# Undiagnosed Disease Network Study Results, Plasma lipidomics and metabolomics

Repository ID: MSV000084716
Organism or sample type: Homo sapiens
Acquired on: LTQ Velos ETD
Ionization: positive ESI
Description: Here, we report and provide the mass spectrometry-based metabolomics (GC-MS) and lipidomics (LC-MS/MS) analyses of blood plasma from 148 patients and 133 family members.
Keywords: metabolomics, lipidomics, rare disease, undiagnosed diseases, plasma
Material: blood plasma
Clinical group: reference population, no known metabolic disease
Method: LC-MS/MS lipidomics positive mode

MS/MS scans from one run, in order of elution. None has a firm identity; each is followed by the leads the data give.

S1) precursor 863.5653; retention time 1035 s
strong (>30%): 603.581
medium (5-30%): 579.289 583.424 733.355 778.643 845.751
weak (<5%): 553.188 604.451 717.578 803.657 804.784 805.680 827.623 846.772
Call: Tentative composition C45H84O13P+. This scan alone may not settle the call.

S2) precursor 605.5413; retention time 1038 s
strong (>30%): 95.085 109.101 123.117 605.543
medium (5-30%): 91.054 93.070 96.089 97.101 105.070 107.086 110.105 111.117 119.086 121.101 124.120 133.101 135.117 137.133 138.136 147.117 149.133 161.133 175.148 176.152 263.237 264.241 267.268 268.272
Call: Low-mass fragments fit 161.133 C12H17+, 149.133 C11H17+, 147.117 C11H15+, 137.133 C10H17+, 135.117 C10H15+, 133.101 C10H13+, 123.117 C9H15+, 121.101 C9H13+, 119.086 C9H11+, 111.117 C8H15+, 109.101 C8H13+, 107.086 C8H11+, 105.070 C8H9+, 97.101 C7H13+, 95.085 C7H11+, 93.070 C7H9+, 91.054 C7H7+. Ranked ion formulas (unconfirmed): C41H69N2O+, score 0.19. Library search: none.

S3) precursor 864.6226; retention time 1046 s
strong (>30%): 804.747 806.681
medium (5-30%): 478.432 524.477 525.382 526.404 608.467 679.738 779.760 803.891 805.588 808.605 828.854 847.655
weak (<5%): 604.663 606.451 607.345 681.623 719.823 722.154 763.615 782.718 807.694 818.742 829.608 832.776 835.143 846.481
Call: Tentative composition C46H90NO11S+. This scan alone may not settle the call. Much of the strong signal is not assigned to this ion.

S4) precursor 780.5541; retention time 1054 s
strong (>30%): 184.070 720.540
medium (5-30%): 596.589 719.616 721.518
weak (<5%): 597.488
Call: Tentative composition C44H79NO8P+.

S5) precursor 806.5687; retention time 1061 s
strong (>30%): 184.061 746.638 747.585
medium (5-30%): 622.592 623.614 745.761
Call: Tentative composition C46H81NO8P+. Much of the strong signal is not assigned to this ion.

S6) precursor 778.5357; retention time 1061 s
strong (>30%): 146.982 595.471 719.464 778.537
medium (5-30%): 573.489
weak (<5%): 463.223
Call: Tentative composition C42H78NNaO8P+. Confidence 0.51.
Assigned peaks: m/z 146.982 C2H5NaO4P+; m/z 573.489 C37H65O4+; m/z 719.464 C39H69NaO8P+ (C3H9N lost); m/z 778.537 C42H78NNaO8P+ precursor

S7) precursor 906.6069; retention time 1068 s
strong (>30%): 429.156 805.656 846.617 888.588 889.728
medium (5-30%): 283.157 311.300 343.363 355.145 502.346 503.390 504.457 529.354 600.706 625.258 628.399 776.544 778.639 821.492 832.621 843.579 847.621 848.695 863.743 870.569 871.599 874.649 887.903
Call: Tentative composition C47H89NO13P+. Another ion of the same compound would help confirm this.

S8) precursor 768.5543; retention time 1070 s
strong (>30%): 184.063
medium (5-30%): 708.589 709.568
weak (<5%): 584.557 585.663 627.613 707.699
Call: Tentative composition C43H79NO8P+. This scan alone may not settle the call.

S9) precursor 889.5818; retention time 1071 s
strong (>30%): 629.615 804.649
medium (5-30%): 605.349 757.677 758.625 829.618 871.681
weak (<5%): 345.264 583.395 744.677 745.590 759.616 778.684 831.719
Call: Likely the lipid PI 38:3 (C47H85O13P, [M+H]+). This scan alone may not settle the call. Confidence 0.74.
Assigned peaks: m/z 345.264 C19H37O5+

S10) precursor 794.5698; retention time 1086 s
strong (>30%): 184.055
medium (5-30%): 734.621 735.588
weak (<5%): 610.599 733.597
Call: Tentative composition C45H81NO8P+. This scan alone may not settle the call. Much of the strong signal is not assigned to this ion.

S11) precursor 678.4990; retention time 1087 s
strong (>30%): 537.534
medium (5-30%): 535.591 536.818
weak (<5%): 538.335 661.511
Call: Likely inorganic or metal-containing ion. This scan alone may not settle the call. Confidence 0.78.

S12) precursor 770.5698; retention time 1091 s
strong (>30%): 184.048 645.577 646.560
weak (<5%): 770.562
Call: Tentative composition C43H81NO8P+.

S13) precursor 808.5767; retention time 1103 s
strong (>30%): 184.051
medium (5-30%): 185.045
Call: Tentative composition C46H81NO8P+. The selected precursor is its M+2 isotope peak. Confidence 0.65.

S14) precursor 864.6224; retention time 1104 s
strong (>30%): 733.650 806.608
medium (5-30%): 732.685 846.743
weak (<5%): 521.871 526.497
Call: Tentative composition C46H88NO13+. The selected precursor is its M+2 isotope peak.

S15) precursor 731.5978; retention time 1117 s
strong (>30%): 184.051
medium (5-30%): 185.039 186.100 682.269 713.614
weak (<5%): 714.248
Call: A weak lead: SM 36:2;O2, C41H81N2O6P, [M+H]+. The selected precursor is its M+2 isotope peak. Confidence 0.56.
